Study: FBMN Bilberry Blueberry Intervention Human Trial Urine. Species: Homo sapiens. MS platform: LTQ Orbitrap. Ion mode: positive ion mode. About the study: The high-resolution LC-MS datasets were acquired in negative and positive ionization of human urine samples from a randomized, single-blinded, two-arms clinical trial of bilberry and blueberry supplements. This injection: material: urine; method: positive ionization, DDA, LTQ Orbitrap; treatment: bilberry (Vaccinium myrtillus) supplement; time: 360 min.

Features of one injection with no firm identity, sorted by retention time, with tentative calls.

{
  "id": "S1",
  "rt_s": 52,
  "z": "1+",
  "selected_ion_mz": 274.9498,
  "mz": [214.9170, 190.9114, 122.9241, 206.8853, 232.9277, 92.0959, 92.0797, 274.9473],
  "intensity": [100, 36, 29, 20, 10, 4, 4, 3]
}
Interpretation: Likely inorganic or metal-containing ion. Estimated probability 0.80.

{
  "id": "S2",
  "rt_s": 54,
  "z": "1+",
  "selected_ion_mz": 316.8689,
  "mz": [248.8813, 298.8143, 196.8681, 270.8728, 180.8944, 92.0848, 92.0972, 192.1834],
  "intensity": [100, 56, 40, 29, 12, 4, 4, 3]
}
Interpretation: Likely inorganic or metal-containing ion. Estimated probability 0.65.

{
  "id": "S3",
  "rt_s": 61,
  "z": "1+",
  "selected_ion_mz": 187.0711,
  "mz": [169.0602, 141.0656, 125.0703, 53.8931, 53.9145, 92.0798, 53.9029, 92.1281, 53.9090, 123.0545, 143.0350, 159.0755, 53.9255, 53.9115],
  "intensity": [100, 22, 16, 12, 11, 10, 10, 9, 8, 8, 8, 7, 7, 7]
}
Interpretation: Ion C7H11N2O4+, likely [M+H]+ of C7H10N2O4; structure open. Estimated probability 0.87.
Annotated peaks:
m/z 123.0545 C6H7N2O+
m/z 125.0703 C6H9N2O+
m/z 141.0656 C6H9N2O2+
m/z 159.0755 C6H11N2O3+
m/z 169.0602 C7H9N2O3+

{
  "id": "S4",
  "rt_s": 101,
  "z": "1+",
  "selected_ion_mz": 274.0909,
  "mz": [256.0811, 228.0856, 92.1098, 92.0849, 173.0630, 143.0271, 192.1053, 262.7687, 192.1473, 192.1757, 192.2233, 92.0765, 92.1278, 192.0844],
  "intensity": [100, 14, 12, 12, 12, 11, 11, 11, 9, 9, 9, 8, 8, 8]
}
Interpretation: Mass differences fit H2O to 256.0811, CH2O2 to 228.0856. Tentative formulas, best first: C11H16NO7+, score 0.34.

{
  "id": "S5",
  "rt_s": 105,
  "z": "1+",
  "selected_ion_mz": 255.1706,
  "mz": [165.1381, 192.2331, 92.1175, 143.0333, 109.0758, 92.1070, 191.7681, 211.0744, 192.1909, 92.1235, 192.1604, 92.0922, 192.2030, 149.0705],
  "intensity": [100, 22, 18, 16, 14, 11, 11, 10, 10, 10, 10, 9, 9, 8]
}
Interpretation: Tentative formulas, best first: C13H23N2O3+, score 0.10.

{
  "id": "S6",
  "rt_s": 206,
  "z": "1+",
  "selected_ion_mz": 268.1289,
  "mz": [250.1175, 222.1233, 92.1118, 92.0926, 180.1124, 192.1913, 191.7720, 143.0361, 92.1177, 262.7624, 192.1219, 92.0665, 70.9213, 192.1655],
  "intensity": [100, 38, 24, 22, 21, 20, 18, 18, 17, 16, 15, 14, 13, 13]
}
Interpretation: Ion C12H18N3O4+, likely [M+H]+ of C12H17N3O4; structure open. Some main peaks are unassigned, so the spectrum may be mixed.
